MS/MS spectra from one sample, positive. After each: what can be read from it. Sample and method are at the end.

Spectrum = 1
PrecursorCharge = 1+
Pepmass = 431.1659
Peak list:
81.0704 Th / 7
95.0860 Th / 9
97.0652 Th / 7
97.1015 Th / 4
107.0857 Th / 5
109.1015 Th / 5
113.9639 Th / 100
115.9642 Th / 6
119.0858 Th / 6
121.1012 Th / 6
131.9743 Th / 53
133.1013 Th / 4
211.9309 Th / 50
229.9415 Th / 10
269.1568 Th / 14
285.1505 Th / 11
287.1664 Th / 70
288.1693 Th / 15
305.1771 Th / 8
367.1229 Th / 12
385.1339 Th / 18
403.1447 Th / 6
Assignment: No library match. No formula scored well. By mass alone: 121.1012 C9H13+, 119.0858 C9H11+, 109.1015 C8H13+, 107.0857 C8H11+, 97.0652 C6H9O+, 95.0860 C7H11+, 81.0704 C6H9+. tR 5.4 min.

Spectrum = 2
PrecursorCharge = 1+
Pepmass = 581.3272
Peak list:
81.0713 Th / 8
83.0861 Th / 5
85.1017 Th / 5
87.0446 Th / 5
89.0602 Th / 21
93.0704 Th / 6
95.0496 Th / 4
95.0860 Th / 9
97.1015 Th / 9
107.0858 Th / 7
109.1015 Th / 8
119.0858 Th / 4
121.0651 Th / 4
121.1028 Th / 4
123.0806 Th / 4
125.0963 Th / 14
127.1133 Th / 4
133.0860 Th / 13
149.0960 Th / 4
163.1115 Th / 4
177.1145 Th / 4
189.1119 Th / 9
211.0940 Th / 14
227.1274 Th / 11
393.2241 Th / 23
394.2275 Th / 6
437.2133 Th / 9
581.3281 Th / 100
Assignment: Tentative composition C29H50NaO10+. tR 5.4 min.
Peak assignments: 581.3281 C29H50NaO10+ precursor; 437.2133 C21H34NaO8+ loss of C8H16O2; 393.2241 C20H34NaO6+ loss of C9H16O4; 227.1274 C12H19O4+; 211.0940 C9H16NaO4+; 189.1119 C9H17O4+; 163.1115 C11H15O+; 149.0960 C10H13O+; 133.0860 C6H13O3+; 123.0806 C8H11O+; 121.0651 C8H9O+; 119.0858 C9H11+; 109.1015 C8H13+; 107.0858 C8H11+; 97.1015 C7H13+; 95.0860 C7H11+; 95.0496 C6H7O+; 93.0704 C7H9+; 89.0602 C4H9O2+; 87.0446 C4H7O2+; 85.1017 C6H13+; 83.0861 C6H11+

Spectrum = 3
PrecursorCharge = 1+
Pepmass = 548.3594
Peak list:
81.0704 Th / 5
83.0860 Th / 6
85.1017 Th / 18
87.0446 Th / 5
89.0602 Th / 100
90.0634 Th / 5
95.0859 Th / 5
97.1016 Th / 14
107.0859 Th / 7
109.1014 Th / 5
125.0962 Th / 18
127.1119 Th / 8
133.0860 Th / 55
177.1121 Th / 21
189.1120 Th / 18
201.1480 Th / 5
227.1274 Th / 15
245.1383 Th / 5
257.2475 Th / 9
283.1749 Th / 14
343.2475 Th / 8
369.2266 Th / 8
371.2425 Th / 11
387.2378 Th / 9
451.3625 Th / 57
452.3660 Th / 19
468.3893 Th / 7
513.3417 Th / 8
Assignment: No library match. No formula scored well. By mass alone: 133.0860 C6H13O3+, 127.1119 C8H15O+, 107.0859 C8H11+, 97.1016 C7H13+, 95.0859 C7H11+, 89.0602 C4H9O2+, 85.1017 C6H13+, 83.0860 C6H11+. Possible markers: 133.0860 (polyethylene glycol unit), 89.0602 (polyethylene glycol unit). tR 5.4 min.

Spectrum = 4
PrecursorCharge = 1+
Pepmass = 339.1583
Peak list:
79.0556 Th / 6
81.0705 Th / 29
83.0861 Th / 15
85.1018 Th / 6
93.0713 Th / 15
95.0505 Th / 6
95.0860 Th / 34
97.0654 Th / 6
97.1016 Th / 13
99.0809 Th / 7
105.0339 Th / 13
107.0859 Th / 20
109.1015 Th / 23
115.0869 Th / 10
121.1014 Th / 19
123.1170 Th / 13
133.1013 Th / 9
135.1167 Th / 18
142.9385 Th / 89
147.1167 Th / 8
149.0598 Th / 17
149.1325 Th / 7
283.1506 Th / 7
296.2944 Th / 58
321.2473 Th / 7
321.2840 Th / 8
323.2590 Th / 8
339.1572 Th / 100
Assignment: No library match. No formula scored well. By mass alone: 149.1325 C11H17+, 147.1167 C11H15+, 135.1167 C10H15+, 133.1013 C10H13+, 123.1170 C9H15+, 121.1014 C9H13+, 115.0869 C5H11N2O+, 109.1015 C8H13+, 107.0859 C8H11+, 99.0809 C6H11O+, 97.1016 C7H13+, 97.0654 C6H9O+, 95.0860 C7H11+, 85.1018 C6H13+, 83.0861 C6H11+, 81.0705 C6H9+. tR 5.4 min.

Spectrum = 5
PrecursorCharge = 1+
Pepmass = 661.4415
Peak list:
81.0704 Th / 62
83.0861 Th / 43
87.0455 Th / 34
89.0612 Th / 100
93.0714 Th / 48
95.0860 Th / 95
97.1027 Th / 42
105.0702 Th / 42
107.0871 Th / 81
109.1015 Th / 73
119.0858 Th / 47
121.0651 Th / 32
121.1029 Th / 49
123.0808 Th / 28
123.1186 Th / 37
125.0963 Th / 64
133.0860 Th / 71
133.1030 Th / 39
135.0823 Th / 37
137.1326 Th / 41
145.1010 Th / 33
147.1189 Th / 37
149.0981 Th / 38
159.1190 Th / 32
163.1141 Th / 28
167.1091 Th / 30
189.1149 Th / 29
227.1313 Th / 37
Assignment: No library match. No formula scored well. By mass alone: 145.1010 C11H13+, 137.1326 C10H17+, 133.0860 C6H13O3+, 123.0808 C8H11O+, 121.0651 C8H9O+, 119.0858 C9H11+, 109.1015 C8H13+, 105.0702 C8H9+, 95.0860 C7H11+, 83.0861 C6H11+, 81.0704 C6H9+. Possible markers: 133.0860 (polyethylene glycol unit). tR 5.4 min.

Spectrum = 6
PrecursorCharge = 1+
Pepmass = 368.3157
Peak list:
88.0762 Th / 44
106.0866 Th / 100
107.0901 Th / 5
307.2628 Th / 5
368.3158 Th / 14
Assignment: Likely the lipid FA 18:2 amide of diethanolamine (C22H41NO3, [M+H]+). tR 5.4 min.
Peak assignments: 368.3158 C22H42NO3+ precursor; 307.2628 C20H35O2+ loss of C2H7NO; 106.0866 C4H12NO2+; 88.0762 C4H10NO+

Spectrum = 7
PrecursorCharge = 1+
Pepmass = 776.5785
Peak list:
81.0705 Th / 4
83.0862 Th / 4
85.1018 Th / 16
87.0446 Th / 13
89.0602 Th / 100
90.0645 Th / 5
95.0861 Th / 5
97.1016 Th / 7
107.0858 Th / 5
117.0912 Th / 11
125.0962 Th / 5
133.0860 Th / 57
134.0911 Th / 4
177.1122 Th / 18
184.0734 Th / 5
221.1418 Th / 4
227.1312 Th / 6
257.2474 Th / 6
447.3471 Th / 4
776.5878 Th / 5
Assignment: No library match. No formula scored well. By mass alone: 133.0860 C6H13O3+, 117.0912 C6H13O2+, 107.0858 C8H11+, 97.1016 C7H13+, 95.0861 C7H11+, 89.0602 C4H9O2+, 87.0446 C4H7O2+, 85.1018 C6H13+. Possible markers: 133.0860 (polyethylene glycol unit), 89.0602 (polyethylene glycol unit). tR 5.5 min.

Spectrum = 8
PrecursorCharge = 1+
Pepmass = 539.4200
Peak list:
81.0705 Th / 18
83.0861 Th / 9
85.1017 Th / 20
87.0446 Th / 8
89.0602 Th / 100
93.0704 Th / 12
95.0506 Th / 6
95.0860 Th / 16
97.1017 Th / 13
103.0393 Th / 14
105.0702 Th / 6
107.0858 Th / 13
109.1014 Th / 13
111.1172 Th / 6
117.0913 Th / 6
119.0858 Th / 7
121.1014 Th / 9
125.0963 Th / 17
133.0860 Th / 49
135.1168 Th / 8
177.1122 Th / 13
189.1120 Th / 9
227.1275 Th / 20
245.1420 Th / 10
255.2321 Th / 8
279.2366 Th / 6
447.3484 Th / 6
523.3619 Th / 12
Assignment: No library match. No formula scored well. By mass alone: 135.1168 C10H15+, 133.0860 C6H13O3+, 121.1014 C9H13+, 119.0858 C9H11+, 117.0913 C6H13O2+, 111.1172 C8H15+, 109.1014 C8H13+, 107.0858 C8H11+, 105.0702 C8H9+, 103.0393 C4H7O3+, 97.1017 C7H13+, 95.0860 C7H11+, 93.0704 C7H9+, 89.0602 C4H9O2+, 87.0446 C4H7O2+, 85.1017 C6H13+, 83.0861 C6H11+, 81.0705 C6H9+. Possible markers: 133.0860 (polyethylene glycol unit), 89.0602 (polyethylene glycol unit). tR 5.6 min.

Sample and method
Listed for the study as a whole: Homo sapiens, environmental samples
MS platform: Orbitrap (Q-Exactive)
Study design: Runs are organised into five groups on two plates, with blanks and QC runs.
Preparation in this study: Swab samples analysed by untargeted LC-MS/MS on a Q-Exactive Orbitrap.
Material: swab
Repository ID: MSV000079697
